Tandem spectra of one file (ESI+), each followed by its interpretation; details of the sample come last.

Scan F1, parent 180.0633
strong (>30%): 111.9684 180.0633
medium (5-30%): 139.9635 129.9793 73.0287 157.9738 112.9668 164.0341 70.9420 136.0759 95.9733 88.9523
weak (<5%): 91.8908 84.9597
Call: Composition C7H11NNaO3+; not identified further. Another ion of the same compound would help confirm this. Much of the strong signal is not assigned to this ion. RT = 1.0 min

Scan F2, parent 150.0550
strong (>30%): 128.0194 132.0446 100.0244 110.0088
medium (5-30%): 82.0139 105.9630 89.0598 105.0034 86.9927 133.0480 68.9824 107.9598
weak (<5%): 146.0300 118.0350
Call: Precursor loses H2O to 132.0446. Tentative composition C8H8NO2+. Much of the strong signal is not assigned to this ion. RT = 1.0 min

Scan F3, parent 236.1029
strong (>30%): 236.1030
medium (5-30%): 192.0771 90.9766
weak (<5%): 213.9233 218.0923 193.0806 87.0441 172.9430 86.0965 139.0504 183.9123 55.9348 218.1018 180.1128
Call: Precursor loses H2O to 218.0923. Tentative composition C11H14N3O3+. Another ion of the same compound would help confirm this. RT = 0.8 min

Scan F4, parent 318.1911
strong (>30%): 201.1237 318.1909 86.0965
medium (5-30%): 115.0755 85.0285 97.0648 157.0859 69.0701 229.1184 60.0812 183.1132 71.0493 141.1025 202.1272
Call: Likely formula C15H27NO6 ([M+H]+, ion C15H28NO6+). A better scan would help confirm this. RT = 0.7 min

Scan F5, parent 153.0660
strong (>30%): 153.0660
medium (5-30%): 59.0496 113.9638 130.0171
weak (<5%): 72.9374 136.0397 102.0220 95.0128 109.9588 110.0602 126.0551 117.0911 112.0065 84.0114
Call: Precursor loses NH3 to 136.0397, HCN to 126.0551, HNCO to 110.0602. Fragments: 136.0397 C7H6NO2+, 95.0128 C5H3O2+, 59.0496 C3H7O+. Tentative composition C7H9N2O2+. RT = 0.6 min

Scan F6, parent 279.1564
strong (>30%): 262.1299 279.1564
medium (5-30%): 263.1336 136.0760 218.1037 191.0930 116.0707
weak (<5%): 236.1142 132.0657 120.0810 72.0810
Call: Precursor loses NH3 to 262.1299. By mass alone: 116.0707 C5H10NO2+. Ranked ion formulas (unconfirmed): C12H27N2OS2+, score 0.17. RT = 0.6 min

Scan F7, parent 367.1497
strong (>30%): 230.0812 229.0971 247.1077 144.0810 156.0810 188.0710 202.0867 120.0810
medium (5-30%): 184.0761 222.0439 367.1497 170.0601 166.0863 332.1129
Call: Precursor loses H2O + NH3 to 332.1129. Fragment formulas: 247.1077 C13H15N2O3+, 230.0812 C13H12NO3+, 229.0971 C13H13N2O2+. [M+H]+ of C17H22N2O7; probably 1-beta-D-Glucopyranosyl-L-tryptophan, NC(Cc1cn(C2OC(CO)C(O)C(O)C2O)c2ccccc12)C(=O)O or a near isomer. RT = 0.5 min.
Structure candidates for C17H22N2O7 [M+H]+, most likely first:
  Tryptophan 2-C-mannoside, NC(Cc1c(C2OC(CO)C(O)C(O)C2O)[nH]c2ccccc12)C(=O)O, p=30%
  O=C(O)C1Cc2c([nH]c3ccccc23)C(C(O)C(O)C(O)C(O)CO)N1, p=12%
  1-beta-D-Glucopyranosyl-L-tryptophan, NC(Cc1cn(C2OC(CO)C(O)C(O)C2O)c2ccccc12)C(=O)O, p=10%
  other, p=48%

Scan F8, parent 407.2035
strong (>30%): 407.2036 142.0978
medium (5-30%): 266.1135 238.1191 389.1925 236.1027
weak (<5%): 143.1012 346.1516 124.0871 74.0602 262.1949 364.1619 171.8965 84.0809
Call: Ranked ion formulas (unconfirmed): C18H27N6O5+, score 0.56. If right, neutral C18H26N6O5, [M+H]+. Assuming C18H27N6O5+: assigned ions: 266.1135 C12H16N3O4+, 238.1191 C11H16N3O3+, 142.0978 C6H12N3O+. RT = 0.8 min

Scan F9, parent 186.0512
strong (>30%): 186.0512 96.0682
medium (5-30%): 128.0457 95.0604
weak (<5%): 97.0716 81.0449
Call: Assigned ions: 128.0457 C4H6N3O2+, 95.0604 C5H7N2+. [M+H]+ of C6H7N3O4, probably 1-Carboxymethylmetronidazole, Cc1ncc([N+](=O)[O-])n1CC(=O)O. Likely class: Azoles. RT = 0.5 min.
Structure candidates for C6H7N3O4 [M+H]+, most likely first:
  1-Carboxymethylmetronidazole, Cc1ncc([N+](=O)[O-])n1CC(=O)O, p=77%
  other, p=23%

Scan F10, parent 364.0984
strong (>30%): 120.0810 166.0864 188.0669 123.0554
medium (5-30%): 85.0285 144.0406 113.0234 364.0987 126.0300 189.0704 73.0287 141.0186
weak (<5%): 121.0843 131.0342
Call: Precursor loses C6H8O6 to 188.0669. Main product ions: 188.0669 C6H10N3O4+, 166.0864 C9H12NO2+, 123.0554 C6H7N2O+, 120.0810 C8H10N+. Tentative composition C12H18N3O10+. RT = 0.5 min.
Structure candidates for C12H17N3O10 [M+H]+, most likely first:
  O=C(O)C1OC(OCCn2c([N+](=O)[O-])cnc2CO)C(O)C(O)C1O, p=39%
  other, p=61%

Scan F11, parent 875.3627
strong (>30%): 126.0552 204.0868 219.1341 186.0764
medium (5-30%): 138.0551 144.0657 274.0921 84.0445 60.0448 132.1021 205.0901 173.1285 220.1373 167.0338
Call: Assigned ions: 219.1341 C9H19N2O4+, 204.0868 C8H14NO5+, 186.0764 C8H12NO4+, 126.0552 C6H8NO2+. Tentative composition C34H59N4O22+. RT = 0.9 min

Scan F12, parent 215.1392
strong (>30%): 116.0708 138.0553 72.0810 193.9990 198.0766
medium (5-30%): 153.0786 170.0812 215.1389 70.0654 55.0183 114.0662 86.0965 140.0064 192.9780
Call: Precursor loses C2H7N to 170.0812. Assigned ions: 138.0553 C7H8NO2+, 116.0708 C5H10NO2+. Tentatively Valylproline, CC(C)C(N)C(=O)N1CCCC1C(=O)O or a related isomer (C10H18N2O3, [M+H]+). Likely class: Carboxylic acids and derivatives. RT = 0.6 min.
Structure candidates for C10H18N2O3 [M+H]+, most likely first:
  Valylproline, CC(C)C(N)C(=O)N1CCCC1C(=O)O, p=44%
  other, p=56%

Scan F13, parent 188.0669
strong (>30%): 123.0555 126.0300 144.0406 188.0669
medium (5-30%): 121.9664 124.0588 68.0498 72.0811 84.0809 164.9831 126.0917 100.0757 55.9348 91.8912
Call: Main product ions: 144.0406 C4H6N3O3+, 126.0300 C4H4N3O2+. Composition C6H10N3O4+; not identified further. RT = 0.9 min

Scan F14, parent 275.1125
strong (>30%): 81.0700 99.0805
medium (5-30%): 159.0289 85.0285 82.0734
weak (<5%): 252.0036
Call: Precursor loses C6H8O6 to 99.0805. Peaks explained: 99.0805 C6H11O+, 81.0700 C6H9+. Likely formula C12H18O7 ([M+H]+, ion C12H19O7+). RT = 0.9 min.
Structure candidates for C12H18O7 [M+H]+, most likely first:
  O=C1OC(C(O)CO)C(OC2CCCCC2O)C1=O, p=15%
  other, p=85%

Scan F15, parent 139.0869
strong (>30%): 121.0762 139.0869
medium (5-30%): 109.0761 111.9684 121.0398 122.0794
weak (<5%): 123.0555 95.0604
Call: Precursor loses H2O to 121.0762, CH2O to 109.0761. Likely formula C7H10N2O ([M+H]+, ion C7H11N2O+). RT = 0.7 min.
Structure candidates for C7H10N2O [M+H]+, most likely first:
  3-(2-methyl-1H-imidazol-5-yl)prop-2-en-1-ol, Cc1ncc(C=CCO)[nH]1, p=8%
  3-(5-methyl-1H-imidazol-4-yl)prop-2-en-1-ol, Cc1[nH]cnc1C=CCO, p=7%
  other, p=85%

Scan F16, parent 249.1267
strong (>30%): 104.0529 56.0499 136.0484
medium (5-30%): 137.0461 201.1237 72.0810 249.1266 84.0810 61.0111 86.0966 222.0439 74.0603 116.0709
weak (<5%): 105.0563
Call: Precursor loses CH4S to 201.1237. Assigned ions: 104.0529 C4H10NS+, 56.0499 C3H6N+. Tentatively met-val, CSCCC(N)C(=O)NC(C(=O)O)C(C)C or a related isomer (C10H20N2O3S, [M+H]+). Likely class: Carboxylic acids and derivatives. RT = 0.7 min.
Structure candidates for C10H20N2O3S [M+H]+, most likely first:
  met-val, CSCCC(N)C(=O)NC(C(=O)O)C(C)C, p=64%
  other, p=36%

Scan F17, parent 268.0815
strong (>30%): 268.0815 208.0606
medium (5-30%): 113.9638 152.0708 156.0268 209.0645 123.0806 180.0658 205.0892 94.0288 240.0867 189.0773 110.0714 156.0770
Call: Precursor loses CO to 240.0867, C2H4O2 to 208.0606. Assigned ions: 208.0606 C10H10NO4+, 152.0708 C8H10NO2+, 123.0806 C8H11O+. Tentative composition C12H14NO6+. RT = 0.7 min.
Structure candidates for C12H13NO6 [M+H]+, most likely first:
  O=C(O)CCc1cc(O)c2n(c1=O)C(C(=O)O)CC2, p=13%
  COc1cc(OC)c2c(c1NC(C)=O)C(=O)OC2O, p=5%
  other, p=82%

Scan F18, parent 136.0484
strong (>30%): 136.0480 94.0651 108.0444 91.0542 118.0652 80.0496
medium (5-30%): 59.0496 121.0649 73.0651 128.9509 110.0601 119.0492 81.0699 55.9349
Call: By mass alone: 81.0699 C6H9+, 73.0651 C4H9O+, 59.0496 C3H7O+. RT = 0.6 min

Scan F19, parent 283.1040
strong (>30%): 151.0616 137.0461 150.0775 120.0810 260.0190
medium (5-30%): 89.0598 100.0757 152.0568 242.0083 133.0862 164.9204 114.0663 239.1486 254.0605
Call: Precursor loses C5H8O4 to 151.0616, C6H10O4 to 137.0461. Fragment formulas: 151.0616 C6H7N4O+, 137.0461 C5H5N4O+. Tentative composition C11H15N4O5+. RT = 0.5 min

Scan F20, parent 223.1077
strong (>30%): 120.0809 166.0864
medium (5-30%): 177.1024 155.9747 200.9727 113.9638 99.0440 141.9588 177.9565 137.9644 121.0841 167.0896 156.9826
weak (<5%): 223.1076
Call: Precursor loses CH2O2 to 177.1024. [M+H]+ of C11H14N2O3; probably Glycyl-phenylalanine, NCC(=O)NC(Cc1ccccc1)C(=O)O or a near isomer. Likely class: Carboxylic acids and derivatives. RT = 1.0 min.
Structure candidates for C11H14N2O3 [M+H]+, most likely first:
  Glycyl-phenylalanine, NCC(=O)NC(Cc1ccccc1)C(=O)O, p=87%
  other, p=13%

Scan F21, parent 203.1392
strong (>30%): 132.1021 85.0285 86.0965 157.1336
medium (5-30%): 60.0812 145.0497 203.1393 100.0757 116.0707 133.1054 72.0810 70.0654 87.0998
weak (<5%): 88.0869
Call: Precursor loses CH2O2 to 157.1336. Main product ions: 157.1336 C8H17N2O+, 132.1021 C6H14NO2+, 100.0757 C5H10NO+, 86.0965 C5H12N+, 85.0285 C4H5O2+, 60.0812 C3H10N+. Tentatively Ala-Leu, CC(C)CC(NC(=O)C(C)N)C(=O)O or a related isomer (C9H18N2O3, [M+H]+). Likely class: Carboxylic acids and derivatives. RT = 0.5 min.
Structure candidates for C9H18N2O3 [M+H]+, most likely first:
  Ala-Leu, CC(C)CC(NC(=O)C(C)N)C(=O)O, p=62%
  Ala-Ile, CCC(C)C(NC(=O)C(C)N)C(=O)O, p=5%
  other, p=33%

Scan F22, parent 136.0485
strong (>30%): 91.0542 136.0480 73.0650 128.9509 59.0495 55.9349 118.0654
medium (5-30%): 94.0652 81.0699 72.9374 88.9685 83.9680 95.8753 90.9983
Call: By mass alone: 81.0699 C6H9+, 73.0650 C4H9O+, 59.0495 C3H7O+. RT = 1.1 min

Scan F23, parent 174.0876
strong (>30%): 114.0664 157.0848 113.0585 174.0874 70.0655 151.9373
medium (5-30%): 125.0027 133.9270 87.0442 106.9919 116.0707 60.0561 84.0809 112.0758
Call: Precursor loses C2H4O2 to 114.0664. Fragments: 114.0664 C4H8N3O+, 87.0442 C4H7O2+, 84.0809 C5H10N+, 70.0655 C4H8N+. Tentative composition C6H12N3O3+. RT = 0.6 min

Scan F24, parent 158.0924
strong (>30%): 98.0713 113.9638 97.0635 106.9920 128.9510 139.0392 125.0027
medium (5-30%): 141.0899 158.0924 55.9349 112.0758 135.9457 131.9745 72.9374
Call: Precursor loses C2H4O2 to 98.0713. Likely formula C6H11N3O2 ([M+H]+, ion C6H12N3O2+). Much of the strong signal is not assigned to this ion. RT = 0.8 min

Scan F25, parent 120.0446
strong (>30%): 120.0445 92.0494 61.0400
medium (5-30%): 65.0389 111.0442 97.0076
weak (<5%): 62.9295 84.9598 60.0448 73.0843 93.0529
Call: Precursor loses CO to 92.0494. Peaks explained: 92.0494 C6H6N+, 65.0389 C5H5+. [M+H-H2O]+ of C7H7NO2, probably 2-Aminobenzoic acid, Nc1ccccc1C(=O)O. RT = 0.8 min.
Structure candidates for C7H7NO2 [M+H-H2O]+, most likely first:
  2-Aminobenzoic acid, Nc1ccccc1C(=O)O, p=77%
  other, p=23%

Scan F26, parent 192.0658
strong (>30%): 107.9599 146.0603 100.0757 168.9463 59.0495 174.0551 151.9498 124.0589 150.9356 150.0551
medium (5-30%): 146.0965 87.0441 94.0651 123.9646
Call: Precursor loses H2O to 174.0551, C2H2O to 150.0551, CH2O2 to 146.0603. Fragments: 174.0551 C10H8NO2+, 146.0603 C9H8NO+. Tentative composition C10H10NO3+. Much of the strong signal is not assigned to this ion. RT = 0.6 min

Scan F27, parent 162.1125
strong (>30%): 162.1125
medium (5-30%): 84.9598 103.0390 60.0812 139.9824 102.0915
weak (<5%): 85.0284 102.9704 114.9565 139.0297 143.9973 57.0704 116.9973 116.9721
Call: Precursor loses C3H9N to 103.0390, C2H4O2 to 102.0915. Assigned ions: 103.0390 C4H7O3+, 102.0915 C5H12NO+, 60.0812 C3H10N+. Composition C7H16NO3+; not identified further. Likely class: Organonitrogen compounds. RT = 1.1 min

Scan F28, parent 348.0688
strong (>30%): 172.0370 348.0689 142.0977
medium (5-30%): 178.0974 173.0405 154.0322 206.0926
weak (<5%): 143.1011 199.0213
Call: Precursor loses C6H8O6 to 172.0370. By mass alone: 142.0977 C6H12N3O+. RT = 1.1 min

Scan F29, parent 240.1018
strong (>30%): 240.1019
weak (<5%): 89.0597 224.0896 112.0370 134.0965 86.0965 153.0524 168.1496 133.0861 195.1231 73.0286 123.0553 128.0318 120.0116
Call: By mass alone: 134.0965 C9H12N+, 89.0597 C4H9O2+, 86.0965 C5H12N+. Often a marker: 89.0597 (polyethylene glycol unit), 86.0965 (leucine or isoleucine immonium); isomers are possible. RT = 0.6 min

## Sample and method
Sample origin: Homo sapiens
Instrument: Q Exactive
Preparation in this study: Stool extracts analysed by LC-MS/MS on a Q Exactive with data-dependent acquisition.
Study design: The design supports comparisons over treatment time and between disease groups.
Clinical group: Crohn's disease
Time: week 2
Material: feces
Study: Untargeted Metabolomics Samples UCSD
